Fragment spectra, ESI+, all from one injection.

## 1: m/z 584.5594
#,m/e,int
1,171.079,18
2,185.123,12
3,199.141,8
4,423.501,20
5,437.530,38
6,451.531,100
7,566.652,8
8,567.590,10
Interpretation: Ion formula probably C36H74NO4+. This scan alone may not settle the call. RT 4008 s.

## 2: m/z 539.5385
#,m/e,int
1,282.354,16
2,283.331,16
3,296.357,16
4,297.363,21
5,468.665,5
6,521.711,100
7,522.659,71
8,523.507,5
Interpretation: The ion is C35H71O3+. This scan alone may not settle the call. RT 4003 s.

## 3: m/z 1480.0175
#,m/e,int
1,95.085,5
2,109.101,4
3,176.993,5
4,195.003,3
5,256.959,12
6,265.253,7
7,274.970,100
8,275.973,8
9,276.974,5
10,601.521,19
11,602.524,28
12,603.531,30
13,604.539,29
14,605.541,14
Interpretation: Ion formula probably C81H148NaO17P2+. What was isolated is the M+2 isotope of that ion. RT 4006 s.

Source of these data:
Species: Homo sapiens
MS platform: LTQ Orbitrap Velos
Preparation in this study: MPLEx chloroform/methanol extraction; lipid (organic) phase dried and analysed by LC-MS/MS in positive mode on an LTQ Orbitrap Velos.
Time: 12 hours
Method: lipidomics, positive mode
Treatment: MERS-CoV delta4b mutant infection
Material: Calu-3 2B4 cells
Data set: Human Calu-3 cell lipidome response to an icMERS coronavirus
